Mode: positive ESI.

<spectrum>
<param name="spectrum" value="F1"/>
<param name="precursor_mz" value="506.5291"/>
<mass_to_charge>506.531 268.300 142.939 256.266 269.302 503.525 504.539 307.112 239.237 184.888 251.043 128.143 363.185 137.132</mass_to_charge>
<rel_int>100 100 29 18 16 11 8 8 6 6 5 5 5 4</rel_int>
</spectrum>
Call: Tentatively N-[(Z)-octadec-9-enyl]hexadecanamide, CCCCCCCCC=CCCCCCCCCNC(=O)CCCCCCCCCCCCCCC or a related isomer (C34H67NO, [M+H]+). This scan alone may not settle the call. tR 8.3 min.
Ranked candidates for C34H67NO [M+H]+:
  N-[(Z)-octadec-9-enyl]hexadecanamide, CCCCCCCCC=CCCCCCCCCNC(=O)CCCCCCCCCCCCCCC (53%)
  something else (47%)

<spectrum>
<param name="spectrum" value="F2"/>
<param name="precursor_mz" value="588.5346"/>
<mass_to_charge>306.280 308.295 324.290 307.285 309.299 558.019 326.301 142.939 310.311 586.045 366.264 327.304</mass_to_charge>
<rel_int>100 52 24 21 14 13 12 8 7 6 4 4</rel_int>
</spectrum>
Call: Likely formula C38H69NO3 ([M+H]+, ion C38H70NO3+). tR 8.3 min.
Ranked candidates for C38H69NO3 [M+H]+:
  CCCCCC=CCC=CCCCCCCCC(=O)NCCOC(=O)CCCCCCCC=CCCCCCCCC (in silico) (14%)
  something else (86%)

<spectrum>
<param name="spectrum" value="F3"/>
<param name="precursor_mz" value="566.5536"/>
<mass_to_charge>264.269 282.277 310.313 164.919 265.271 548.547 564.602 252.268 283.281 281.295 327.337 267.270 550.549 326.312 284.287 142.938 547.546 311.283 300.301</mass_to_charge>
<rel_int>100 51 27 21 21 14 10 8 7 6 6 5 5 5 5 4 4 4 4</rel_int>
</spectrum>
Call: Ion formula C36H72NO3+; adduct and structure open. This scan alone may not settle the call. tR 8.6 min.

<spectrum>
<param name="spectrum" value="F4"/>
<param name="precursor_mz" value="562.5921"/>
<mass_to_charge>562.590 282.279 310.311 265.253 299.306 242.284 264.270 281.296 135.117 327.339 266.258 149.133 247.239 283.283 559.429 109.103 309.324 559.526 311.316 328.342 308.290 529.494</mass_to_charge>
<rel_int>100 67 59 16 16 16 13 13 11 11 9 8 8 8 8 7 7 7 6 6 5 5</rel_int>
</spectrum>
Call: Tentative composition C38H76NO+. tR 9.4 min.
Ranked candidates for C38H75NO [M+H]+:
  N-hexadecyldocos-13-enamide, CCCCCCCCC=CCCCCCCCCCCCC(=O)NCCCCCCCCCCCCCCCC (15%)
  something else (85%)

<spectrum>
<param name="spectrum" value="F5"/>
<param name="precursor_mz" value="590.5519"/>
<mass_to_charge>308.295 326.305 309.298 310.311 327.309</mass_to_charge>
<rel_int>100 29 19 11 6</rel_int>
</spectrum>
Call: Fragments: 326.305 C20H40NO2+, 308.295 C20H38NO+. Tentatively 2-[(9Z)-octadecenoylamino]ethyl (9Z)-octadecenoate, CCCCCCCCC=CCCCCCCCC(=O)NCCOC(=O)CCCCCCCC=CCCCCCCCC or a related isomer (C38H71NO3, [M+H]+). Class: Fatty Acyls. tR 9.5 min.
Ranked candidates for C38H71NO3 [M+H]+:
  2-[(9Z)-octadecenoylamino]ethyl (9Z)-octadecenoate, CCCCCCCCC=CCCCCCCCC(=O)NCCOC(=O)CCCCCCCC=CCCCCCCCC (60%)
  something else (40%)

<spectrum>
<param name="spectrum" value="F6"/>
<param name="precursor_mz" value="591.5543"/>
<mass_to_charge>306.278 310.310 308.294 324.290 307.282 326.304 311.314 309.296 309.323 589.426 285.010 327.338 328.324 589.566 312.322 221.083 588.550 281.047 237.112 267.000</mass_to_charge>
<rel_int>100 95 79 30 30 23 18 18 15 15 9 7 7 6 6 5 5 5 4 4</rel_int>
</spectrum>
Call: Ion formula C38H72NO3+; adduct and structure open. The selected precursor is its M+1 isotope peak. tR 9.7 min.
